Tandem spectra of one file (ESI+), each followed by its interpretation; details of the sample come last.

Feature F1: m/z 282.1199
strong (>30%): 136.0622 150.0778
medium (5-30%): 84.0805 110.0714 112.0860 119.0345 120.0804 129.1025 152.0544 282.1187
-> Tentative composition C11H16N5O4+. Confidence 0.87. Eluted at 45 s.
Annotated peaks: 282.1187 C11H16N5O4+ (precursor); 150.0778 C6H8N5+; 136.0622 C5H6N5+; 129.1025 C6H13N2O+; 120.0804 C8H10N+; 110.0714 C5H8N3+; 84.0805 C5H10N+

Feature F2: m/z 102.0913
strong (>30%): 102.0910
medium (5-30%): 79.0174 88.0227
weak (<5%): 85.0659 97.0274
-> Tentative composition C5H12NO+. This spectrum alone may not be enough to confirm it. Eluted at 66 s.

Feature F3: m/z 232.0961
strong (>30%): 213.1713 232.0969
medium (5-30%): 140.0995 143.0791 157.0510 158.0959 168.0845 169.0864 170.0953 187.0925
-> Tentative composition C13H14NO3+. A better scan would help confirm this. Eluted at 182 s.

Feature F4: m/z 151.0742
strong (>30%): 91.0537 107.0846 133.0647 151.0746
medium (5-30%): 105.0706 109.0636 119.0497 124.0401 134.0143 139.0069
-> Neutral losses: H2O to 133.0647, C2H2O to 109.0636, CO2 to 107.0846, C2H4O2 to 91.0537. By mass alone: 105.0706 C8H9+, 91.0537 C7H7+. Formula: undetermined. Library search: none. Eluted at 194 s.

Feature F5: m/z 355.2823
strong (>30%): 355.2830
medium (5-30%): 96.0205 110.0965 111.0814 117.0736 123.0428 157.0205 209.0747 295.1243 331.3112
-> By mass alone: 111.0814 C7H11O+, 110.0965 C7H12N+. Formula: undetermined. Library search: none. Eluted at 369 s.

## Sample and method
Source: Eggerthella lenta
Acquired on: maXis
Preparation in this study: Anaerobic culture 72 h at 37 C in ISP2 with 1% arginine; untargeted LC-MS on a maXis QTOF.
Method: maXis
Setting: anaerobic, 37 C
Medium: ISP2 with 1% arginine
Strain: RC46F
Time: 72 h
Data set: UCSF E lenta cultures of 30 isolates
Accession: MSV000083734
